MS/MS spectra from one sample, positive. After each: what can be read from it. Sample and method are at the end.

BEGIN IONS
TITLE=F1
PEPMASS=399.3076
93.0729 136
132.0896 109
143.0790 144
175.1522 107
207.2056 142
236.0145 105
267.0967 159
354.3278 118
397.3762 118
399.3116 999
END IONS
Ion formula probably C23H43O5+. A better scan would help confirm this. It comes off at 7.5 min.

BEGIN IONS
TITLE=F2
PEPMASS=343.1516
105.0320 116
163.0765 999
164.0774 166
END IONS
[M+H]+ of C20H22O5; best candidate, uncertain: Di(propylene glycol) dibenzoate, CC(COCC(C)OC(=O)c1ccccc1)OC(=O)c1ccccc1. A better scan would help confirm this. Confidence 0.52. It comes off at 7.4 min.
Assigned peaks: 163.0765 = C10H11O2+; 105.0320 = C7H5O+
Structure candidates for C20H22O5 [M+H]+, most likely first: Di(propylene glycol) dibenzoate, CC(COCC(C)OC(=O)c1ccccc1)OC(=O)c1ccccc1, p=52%; 2-(2-benzoyloxypropoxy)propyl benzoate, CC(COC(=O)c1ccccc1)OCC(C)OC(=O)c1ccccc1, p=5%; 3-(2-benzoyloxypropoxy)propyl benzoate, CC(COCCCOC(=O)c1ccccc1)OC(=O)c1ccccc1, p=3%; not listed, p=40%

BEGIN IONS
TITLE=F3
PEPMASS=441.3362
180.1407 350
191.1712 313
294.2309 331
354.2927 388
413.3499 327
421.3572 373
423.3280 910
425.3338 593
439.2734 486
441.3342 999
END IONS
Ion formula probably C29H45O3+. Much of the strong signal is not assigned to this ion. It comes off at 7.5 min.

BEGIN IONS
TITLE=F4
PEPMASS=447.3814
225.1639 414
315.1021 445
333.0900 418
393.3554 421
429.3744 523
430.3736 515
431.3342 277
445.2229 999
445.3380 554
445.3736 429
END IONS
Ion formula probably C29H51O3+. Much of the strong signal is not assigned to this ion. It comes off at 7.6 min.

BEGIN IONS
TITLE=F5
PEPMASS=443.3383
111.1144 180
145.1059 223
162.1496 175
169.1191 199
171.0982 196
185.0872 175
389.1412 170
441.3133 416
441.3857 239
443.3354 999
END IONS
By mass alone: 162.1496 C8H20NO2+. It comes off at 7.4 min.

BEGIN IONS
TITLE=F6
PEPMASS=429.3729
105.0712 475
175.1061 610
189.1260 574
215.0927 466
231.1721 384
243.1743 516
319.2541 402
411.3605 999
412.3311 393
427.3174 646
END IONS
Ion formula probably C29H49O2+. It comes off at 7.4 min.

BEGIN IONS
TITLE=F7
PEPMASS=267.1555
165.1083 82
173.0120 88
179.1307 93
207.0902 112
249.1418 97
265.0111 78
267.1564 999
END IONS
Ion formula probably C15H23O4+. A better scan would help confirm this. It comes off at 7.4 min.

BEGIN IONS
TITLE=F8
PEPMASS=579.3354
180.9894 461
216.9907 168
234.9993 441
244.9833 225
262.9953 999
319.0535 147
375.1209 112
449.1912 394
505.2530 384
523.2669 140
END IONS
Ion formula probably C28H52O10P+. Confidence 0.67. It comes off at 7.4 min.
Assigned peaks: 523.2669 = C24H44O10P+ (loss of C4H8); 505.2530 = C24H42O9P+ (loss of C4H10O); 449.1912 = C20H34O9P+; 244.9833 = C8H6O7P+; 234.9993 = C7H8O7P+; 216.9907 = C7H6O6P+; 180.9894 = C4H6O6P+

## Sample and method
Sample origin: Homo sapiens
Acquired on: maXis
Study design: Skin swabs from human donor bodies decomposing outdoors at three facilities across seasons were profiled by untargeted LC-MS/MS. The study links metabolite changes during decomposition with microbial communities and aims to support postmortem interval prediction.
Sample: treatment: decomposition of donor body outdoors; clinical group: deceased; material: skin swab; extract: 80% methanol; method: reverse phase C18, positive ESI, maXis II
Title: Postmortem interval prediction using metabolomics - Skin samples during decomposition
